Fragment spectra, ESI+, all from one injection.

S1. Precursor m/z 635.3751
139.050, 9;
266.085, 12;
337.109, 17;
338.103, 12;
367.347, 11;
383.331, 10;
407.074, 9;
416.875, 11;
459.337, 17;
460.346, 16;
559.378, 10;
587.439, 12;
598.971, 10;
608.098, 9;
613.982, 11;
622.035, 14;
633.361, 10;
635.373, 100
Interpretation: Tentative composition C33H56NaO10+. This scan alone may not settle the call. RT 290 s.

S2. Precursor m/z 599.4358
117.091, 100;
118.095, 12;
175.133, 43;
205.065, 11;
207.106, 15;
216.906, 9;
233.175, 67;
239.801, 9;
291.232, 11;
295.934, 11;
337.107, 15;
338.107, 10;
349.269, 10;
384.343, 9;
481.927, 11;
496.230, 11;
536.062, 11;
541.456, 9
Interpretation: [M+H]+ of C30H62O11; best candidate, uncertain: PPG (10), CC(O)COC(C)COC(C)COC(C)COC(C)COC(C)COC(C)COC(C)COC(C)COC(C)CO. Class: Organooxygen compounds. Estimated probability 0.51. RT 292 s.
Structure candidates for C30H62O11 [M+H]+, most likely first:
PPG (10), CC(O)COC(C)COC(C)COC(C)COC(C)COC(C)COC(C)COC(C)COC(C)COC(C)CO 51%
CC(O)COC(C)COC(C)COC(C)COC(C)COCC(C)OCC(C)OCC(C)OCC(C)OCC(C)O 19%
other 30%
Annotated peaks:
117.091 C6H13O2+
175.133 C9H19O3+
233.175 C12H25O4+
291.232 C19H31O2+

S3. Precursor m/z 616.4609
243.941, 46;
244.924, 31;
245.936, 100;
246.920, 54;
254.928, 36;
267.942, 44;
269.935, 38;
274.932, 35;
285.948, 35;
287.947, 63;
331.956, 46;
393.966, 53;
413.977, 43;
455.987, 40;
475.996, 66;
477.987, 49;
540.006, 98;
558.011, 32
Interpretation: Tentative composition C30H66NO11+. This scan alone may not settle the call. Some main peaks are unassigned, so the spectrum may be mixed. RT 293 s.

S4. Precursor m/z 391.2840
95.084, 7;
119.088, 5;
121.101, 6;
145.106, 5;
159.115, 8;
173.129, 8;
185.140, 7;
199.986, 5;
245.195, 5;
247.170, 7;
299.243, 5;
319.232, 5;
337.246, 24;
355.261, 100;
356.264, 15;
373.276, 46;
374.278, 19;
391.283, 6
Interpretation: The ion is C24H39O4+. This scan alone may not settle the call. Estimated probability 0.98. RT 294 s.
Annotated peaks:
121.101 C9H13+
247.170 C16H23O2+ (C8H16O2 lost)
355.261 C24H35O2+ (2 H2O lost)
373.276 C24H37O3+ (H2O lost)
391.283 C24H39O4+ (precursor)

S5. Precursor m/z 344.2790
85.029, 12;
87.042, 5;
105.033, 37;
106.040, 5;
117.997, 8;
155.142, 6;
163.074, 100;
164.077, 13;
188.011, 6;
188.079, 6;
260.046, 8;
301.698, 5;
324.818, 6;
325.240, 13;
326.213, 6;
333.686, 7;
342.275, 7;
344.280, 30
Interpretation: The ion is C19H38NO4+. This scan alone may not settle the call. Estimated probability 0.97. RT 298 s.
Annotated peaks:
85.029 C4H5O2+
105.033 C7H5O+
155.142 C10H19O+ (C9H19NO3 lost)
163.074 C10H11O2+ (C9H27NO2 lost)
344.280 C19H38NO4+ (precursor)

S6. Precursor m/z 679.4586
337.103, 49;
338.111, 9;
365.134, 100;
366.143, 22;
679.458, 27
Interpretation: Tentative composition C33H68NaO12+. This ion alone may not settle the call. RT 306 s.

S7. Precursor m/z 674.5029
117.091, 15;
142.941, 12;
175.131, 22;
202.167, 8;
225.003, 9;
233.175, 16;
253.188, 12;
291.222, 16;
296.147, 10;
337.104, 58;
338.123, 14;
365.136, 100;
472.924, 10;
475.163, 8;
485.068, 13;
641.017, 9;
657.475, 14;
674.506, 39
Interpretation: Tentative composition C33H72NO12+. This scan alone may not settle the call. RT 308 s.

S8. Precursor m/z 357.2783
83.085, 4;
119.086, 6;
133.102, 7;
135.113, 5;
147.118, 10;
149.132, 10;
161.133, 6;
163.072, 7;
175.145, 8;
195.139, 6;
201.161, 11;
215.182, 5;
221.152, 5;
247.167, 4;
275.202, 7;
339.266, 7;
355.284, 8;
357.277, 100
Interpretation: The ion is C24H37O2+. Estimated probability 0.97. RT 310 s.
Annotated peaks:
83.085 C6H11+
119.086 C9H11+
133.102 C10H13+
147.118 C11H15+
149.132 C11H17+
161.133 C12H17+ (C12H20O2 lost)
195.139 C12H19O2+ (C12H18 lost)
221.152 C14H21O2+ (C10H16 lost)
275.202 C18H27O2+ (C6H10 lost)
339.266 C24H35O+ (H2O lost)
357.277 C24H37O2+ (precursor)

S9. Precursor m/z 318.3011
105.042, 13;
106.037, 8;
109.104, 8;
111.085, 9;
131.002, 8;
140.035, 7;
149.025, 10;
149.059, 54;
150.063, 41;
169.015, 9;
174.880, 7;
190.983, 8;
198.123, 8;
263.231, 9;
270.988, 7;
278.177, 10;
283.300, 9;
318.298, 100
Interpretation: Tentative composition C18H40NO3+. RT 314 s.

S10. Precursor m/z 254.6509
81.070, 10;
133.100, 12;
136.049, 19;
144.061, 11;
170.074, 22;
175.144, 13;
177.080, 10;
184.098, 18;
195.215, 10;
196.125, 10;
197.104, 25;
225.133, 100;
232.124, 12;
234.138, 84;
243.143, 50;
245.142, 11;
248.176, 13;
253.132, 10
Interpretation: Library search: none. Formula: undetermined. RT 315 s.

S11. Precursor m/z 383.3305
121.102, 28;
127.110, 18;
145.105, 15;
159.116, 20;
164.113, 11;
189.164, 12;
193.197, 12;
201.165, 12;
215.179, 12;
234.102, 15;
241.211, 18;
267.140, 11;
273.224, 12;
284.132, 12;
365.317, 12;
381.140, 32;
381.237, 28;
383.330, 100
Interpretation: Tentative composition C27H43O+. RT 318 s.

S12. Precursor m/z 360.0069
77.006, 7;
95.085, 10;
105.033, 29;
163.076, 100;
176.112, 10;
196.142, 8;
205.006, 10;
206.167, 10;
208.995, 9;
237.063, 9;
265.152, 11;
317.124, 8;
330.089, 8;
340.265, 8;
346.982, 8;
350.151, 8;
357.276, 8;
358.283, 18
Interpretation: [M+Na]+ of C13H11N3O4S2; probably tenoxicam, CN1C(C(=O)Nc2ccccn2)=C(O)c2sccc2S1(=O)=O or a near isomer. This scan alone may not settle the call. Estimated probability 0.74. RT 321 s.
Structure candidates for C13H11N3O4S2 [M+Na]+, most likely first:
tenoxicam, CN1C(C(=O)Nc2ccccn2)=C(O)c2sccc2S1(=O)=O 40%
sudoxicam, CN1C(C(=O)Nc2nccs2)=C(O)c2ccccc2S1(=O)=O 8%
other 52%
Annotated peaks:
77.006 C2H5OS+
105.033 C7H5O+
163.076 C10H11O2+ (C3N3NaO2S2 lost)
237.063 C12H10N2NaO2+ (CHNO2S2 lost)

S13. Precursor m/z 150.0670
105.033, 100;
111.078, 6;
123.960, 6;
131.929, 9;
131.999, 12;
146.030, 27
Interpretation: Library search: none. Ranked ion formulas (unconfirmed): C7H8N3O+, score 0.08. RT 322 s.

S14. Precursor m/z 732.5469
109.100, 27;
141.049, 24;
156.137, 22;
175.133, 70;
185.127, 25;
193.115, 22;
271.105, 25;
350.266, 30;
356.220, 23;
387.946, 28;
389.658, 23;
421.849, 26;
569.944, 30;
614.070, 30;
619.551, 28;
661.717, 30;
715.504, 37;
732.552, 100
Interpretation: Tentative composition C36H78NO13+. This scan alone may not settle the call. Some main peaks are unassigned, so the spectrum may be mixed. RT 324 s.

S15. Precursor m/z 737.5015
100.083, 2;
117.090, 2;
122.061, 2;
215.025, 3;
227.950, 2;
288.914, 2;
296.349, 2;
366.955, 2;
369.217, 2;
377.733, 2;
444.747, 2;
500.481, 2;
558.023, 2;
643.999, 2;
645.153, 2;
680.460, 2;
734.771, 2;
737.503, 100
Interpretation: The ion is C36H74NaO13+. This ion alone may not settle the call. RT 325 s.

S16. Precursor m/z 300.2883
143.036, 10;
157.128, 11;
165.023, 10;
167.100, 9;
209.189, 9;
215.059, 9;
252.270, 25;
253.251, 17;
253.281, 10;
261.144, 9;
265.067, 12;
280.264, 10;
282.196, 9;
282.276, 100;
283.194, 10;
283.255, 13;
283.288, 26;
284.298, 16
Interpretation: Tentative composition C18H38NO2+. RT 327 s.

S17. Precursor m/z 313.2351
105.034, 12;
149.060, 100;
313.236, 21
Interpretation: Tentative composition C18H33O4+. This scan alone may not settle the call. Estimated probability 0.80. RT 329 s.
Annotated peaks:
105.034 C7H5O+
149.060 C9H9O2+ (C9H24O2 lost)
313.236 C18H33O4+ (precursor)

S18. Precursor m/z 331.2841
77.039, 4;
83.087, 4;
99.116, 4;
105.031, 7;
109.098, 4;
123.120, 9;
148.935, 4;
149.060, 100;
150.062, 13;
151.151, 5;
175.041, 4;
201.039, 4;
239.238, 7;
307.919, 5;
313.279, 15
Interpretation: The ion is C19H39O4+. This scan alone may not settle the call. RT 338 s.

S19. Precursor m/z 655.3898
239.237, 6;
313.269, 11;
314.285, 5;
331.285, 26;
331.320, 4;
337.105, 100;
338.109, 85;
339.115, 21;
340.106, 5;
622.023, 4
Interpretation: Tentative composition C31H59O14+. RT 340 s.
Annotated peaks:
239.237 C16H31O+
331.285 C19H39O4+
331.320 C20H43O3+
337.105 C20H17O5+

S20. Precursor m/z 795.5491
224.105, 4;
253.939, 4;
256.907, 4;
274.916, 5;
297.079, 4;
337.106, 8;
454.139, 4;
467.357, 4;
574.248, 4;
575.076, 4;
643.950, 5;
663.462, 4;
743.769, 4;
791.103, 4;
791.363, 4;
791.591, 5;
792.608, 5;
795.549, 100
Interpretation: Tentative composition C39H80NaO14+. This ion alone may not settle the call. RT 340 s.

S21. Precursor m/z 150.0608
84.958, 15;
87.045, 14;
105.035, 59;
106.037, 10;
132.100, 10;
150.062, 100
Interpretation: Tentative composition C7H10NaO2+. The selected precursor is its M+1 isotope peak. RT 340 s.

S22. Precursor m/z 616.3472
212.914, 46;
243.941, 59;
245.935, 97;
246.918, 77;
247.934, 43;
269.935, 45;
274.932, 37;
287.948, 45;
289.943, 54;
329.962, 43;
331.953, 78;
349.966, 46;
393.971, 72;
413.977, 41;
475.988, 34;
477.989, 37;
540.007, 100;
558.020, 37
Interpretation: Tentative composition C27H55NO12P+. This scan alone may not settle the call. Some main peaks are unassigned, so the spectrum may be mixed. RT 342 s.

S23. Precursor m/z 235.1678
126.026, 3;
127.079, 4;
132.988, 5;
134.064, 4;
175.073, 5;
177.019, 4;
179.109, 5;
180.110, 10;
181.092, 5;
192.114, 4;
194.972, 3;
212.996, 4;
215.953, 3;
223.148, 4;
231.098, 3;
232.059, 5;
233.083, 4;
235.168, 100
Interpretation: Tentative composition C15H23O2+. This scan alone may not settle the call. RT 344 s.

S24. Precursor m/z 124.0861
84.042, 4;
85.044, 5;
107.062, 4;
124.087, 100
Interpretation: The ion is C6H10N3+. This scan alone may not settle the call. RT 348 s.

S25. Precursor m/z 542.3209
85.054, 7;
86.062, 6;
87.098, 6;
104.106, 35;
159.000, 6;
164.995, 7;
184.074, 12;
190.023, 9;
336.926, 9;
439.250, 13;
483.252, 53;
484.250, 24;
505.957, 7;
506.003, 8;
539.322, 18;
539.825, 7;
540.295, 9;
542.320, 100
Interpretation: Tentatively the lipid LPC 18:2 (C26H50NO7P, [M+Na]+). RT 353 s.

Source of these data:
Sample origin: Homo sapiens
Mass spectrometer: impact
Run details: clinical group: healthy; time: day 6; method: C18 reverse phase, ESI positive, Maxis Impact HD; material: feces; extract: ethanol-water (9:1)
Data set: Malawi Legume Study
Accession: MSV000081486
